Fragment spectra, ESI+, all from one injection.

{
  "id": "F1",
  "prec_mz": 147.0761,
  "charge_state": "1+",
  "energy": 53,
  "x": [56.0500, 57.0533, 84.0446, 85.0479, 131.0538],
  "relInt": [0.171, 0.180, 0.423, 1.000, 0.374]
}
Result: Ion formula C5H11N2O3+; adduct and structure open. Some main peaks are unassigned, so the spectrum may be mixed. Retention 721 s.

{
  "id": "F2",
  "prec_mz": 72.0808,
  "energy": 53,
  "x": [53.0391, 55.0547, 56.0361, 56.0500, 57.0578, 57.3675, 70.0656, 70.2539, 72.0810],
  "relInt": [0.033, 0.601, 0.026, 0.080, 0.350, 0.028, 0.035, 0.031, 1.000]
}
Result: Ion C4H10N+, likely [M+H]+ of C4H9N; structure open. Retention 747 s.
Structure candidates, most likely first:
  Pyrrolidine, C1CCNC1 as [M+H]+ 0.24
  1-amino-2-methylpropan-2-ol, CC(C)(O)CN as [M+H-H2O]+ 0.05
  something else 0.71
Peaks:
  72.0810 precursor
  56.0500 C3H6N+
  55.0547 C4H7+

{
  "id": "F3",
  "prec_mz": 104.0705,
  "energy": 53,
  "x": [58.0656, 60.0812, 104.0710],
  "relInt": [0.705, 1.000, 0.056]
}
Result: Ion C4H10NO2+, likely [M+H]+ of C4H9NO2; structure open. The spectrum may be mixed. Retention 747 s.
Peaks:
  104.0710 precursor
  60.0812 C3H10N+
  58.0656 C3H8N+

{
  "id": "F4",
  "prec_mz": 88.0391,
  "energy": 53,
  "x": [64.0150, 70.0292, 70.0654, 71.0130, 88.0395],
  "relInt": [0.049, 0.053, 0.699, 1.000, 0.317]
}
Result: Ion formula C3H6NO2+; adduct and structure open. This scan alone may not settle the call. The spectrum may be mixed. Retention 754 s.
Peaks:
  88.0395 precursor
  71.0130 C3H3O2+
  70.0292 C3H4NO+

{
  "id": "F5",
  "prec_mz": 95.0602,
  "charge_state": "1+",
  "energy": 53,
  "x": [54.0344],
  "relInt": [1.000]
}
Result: Ion formula C5H7N2+; adduct and structure open. This scan alone may not settle the call. Retention 757 s.
Peaks:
  54.0344 C3H4N+

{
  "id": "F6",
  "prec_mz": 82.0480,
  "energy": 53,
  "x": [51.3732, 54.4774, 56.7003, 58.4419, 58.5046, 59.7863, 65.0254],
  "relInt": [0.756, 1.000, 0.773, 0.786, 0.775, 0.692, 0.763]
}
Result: Ion formula C4H5N2+; adduct and structure open. What was isolated is the M+1 isotope of that ion. Retention 758 s.

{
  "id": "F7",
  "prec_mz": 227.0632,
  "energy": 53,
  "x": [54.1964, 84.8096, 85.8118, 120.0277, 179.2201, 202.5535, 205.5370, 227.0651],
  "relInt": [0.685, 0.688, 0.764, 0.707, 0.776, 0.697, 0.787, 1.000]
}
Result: Ion formula C7H12N2NaO5+; adduct and structure open. This ion alone may not settle the call. Some main peaks are unassigned, so the spectrum may be mixed. Retention 758 s.

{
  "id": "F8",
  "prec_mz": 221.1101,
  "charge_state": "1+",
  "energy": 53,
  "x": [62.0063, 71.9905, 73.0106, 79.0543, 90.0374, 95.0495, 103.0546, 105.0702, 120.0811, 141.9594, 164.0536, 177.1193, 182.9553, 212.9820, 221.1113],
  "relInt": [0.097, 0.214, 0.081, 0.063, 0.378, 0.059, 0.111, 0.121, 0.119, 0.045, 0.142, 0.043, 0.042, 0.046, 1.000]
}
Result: [M+H]+ of C12H16N2S; best candidate, uncertain: Xylazine, Cc1cccc(C)c1NC1=NCCCS1. Retention 760 s.
Structure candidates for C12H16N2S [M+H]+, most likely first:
  Xylazine, Cc1cccc(C)c1NC1=NCCCS1 0.63
  something else 0.37
Peaks:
  221.1113 precursor
  164.0536 C9H10NS+
  120.0811 C8H10N+
  105.0702 C8H9+
  103.0546 C8H7+
  90.0374 C3H8NS+
  79.0543 C6H7+
  73.0106 C3H5S+
  71.9905 C2H2NS+
  62.0063 CH4NS+

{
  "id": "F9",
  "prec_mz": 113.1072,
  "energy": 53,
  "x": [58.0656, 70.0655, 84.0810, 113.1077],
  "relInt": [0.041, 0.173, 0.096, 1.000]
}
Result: Ion C6H13N2+, likely [M+H]+ of C6H12N2; structure open. Retention 774 s.
Structure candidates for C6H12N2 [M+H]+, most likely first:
  1,4-Diazabicyclo[2.2.2]octane, C1CN2CCN1CC2 0.34
  something else 0.66
Peaks:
  113.1077 precursor
  84.0810 C5H10N+
  70.0655 C4H8N+
  58.0656 C3H8N+

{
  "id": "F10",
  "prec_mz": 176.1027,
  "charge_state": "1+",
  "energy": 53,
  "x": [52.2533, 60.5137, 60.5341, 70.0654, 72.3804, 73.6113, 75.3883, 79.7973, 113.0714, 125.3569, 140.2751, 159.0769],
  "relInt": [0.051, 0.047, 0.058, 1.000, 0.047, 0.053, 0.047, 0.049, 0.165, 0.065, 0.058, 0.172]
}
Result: [M+H]+ of C6H13N3O3: Citrulline, NC(=O)NCCCC(N)C(=O)O. Retention 780 s.
Structure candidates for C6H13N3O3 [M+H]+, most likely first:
  Citrulline, NC(=O)NCCCC(N)C(=O)O 0.95
  something else 0.05
Peaks:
  159.0769 C6H11N2O3+
  113.0714 C5H9N2O+
  70.0654 C4H8N+

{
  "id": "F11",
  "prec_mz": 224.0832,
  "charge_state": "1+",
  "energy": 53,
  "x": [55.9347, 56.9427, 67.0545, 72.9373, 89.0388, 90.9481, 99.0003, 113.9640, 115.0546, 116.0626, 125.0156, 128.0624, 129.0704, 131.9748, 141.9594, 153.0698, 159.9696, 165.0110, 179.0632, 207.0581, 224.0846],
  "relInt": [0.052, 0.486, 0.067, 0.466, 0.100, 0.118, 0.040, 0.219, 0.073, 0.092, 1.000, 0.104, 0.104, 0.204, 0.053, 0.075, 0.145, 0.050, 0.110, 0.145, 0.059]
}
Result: Ion formula C12H15ClNO+; adduct and structure open. Some main peaks are unassigned, so the spectrum may be mixed. Retention 783 s.

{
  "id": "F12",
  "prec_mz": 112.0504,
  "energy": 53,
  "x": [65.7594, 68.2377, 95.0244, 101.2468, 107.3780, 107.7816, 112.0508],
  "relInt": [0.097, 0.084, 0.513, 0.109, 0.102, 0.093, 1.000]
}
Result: Ion C4H6N3O+, likely [M+H]+ of C4H5N3O; structure open. This scan alone may not settle the call. Retention 787 s.
Structure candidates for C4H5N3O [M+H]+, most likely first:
  Cytosine, N=c1ccnc(O)[nH]1 0.47
  4-methanimidoyl-1,3-dihydroimidazol-2-one, N=Cc1c[nH]c(=O)[nH]1 0.03
  something else 0.50
Peaks:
  112.0508 precursor
  95.0244 C4H3N2O+

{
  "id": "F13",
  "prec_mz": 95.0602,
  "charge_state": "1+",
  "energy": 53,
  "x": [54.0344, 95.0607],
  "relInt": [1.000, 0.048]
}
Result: Ion formula C5H7N2+; adduct and structure open. Retention 803 s.
Peaks:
  95.0607 precursor
  54.0344 C3H4N+

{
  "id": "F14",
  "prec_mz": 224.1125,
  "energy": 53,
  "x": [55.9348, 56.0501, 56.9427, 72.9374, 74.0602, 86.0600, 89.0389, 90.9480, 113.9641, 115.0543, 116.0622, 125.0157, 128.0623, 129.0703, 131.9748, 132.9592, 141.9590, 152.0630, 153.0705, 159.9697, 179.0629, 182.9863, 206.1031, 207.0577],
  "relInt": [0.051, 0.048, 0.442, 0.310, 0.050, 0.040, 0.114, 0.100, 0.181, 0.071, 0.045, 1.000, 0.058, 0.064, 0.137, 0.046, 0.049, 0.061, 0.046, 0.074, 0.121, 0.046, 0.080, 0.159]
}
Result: Tentative composition C8H18NO6+. This ion alone may not settle the call. Some main peaks are unassigned, so the spectrum may be mixed. The spectrum may be mixed. Retention 804 s.

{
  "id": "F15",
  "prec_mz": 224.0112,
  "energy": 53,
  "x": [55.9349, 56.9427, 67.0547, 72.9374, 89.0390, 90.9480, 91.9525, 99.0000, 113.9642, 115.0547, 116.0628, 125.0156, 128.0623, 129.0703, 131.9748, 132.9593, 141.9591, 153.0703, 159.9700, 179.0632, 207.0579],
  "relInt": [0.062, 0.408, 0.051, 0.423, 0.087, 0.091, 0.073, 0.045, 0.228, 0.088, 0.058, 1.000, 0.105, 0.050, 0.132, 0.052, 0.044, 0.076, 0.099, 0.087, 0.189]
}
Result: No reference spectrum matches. No formula scored well. The spectrum may be mixed. Retention 811 s.

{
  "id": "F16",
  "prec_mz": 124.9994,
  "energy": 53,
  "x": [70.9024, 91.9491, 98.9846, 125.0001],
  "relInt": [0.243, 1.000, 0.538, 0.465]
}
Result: Tentative composition C2H6O4P+. This scan alone may not settle the call. Retention 837 s.

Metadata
Species: Rattus norvegicus
MS platform: Thermo Q Exactive Orbitrap
Study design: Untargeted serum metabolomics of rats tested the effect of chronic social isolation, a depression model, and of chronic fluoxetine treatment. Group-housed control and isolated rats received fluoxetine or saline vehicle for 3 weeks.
Run details: material: serum; dose: 15 mg/kg/day; time: 3 weeks treatment; health: control (group housed); treatment: fluoxetine
Project: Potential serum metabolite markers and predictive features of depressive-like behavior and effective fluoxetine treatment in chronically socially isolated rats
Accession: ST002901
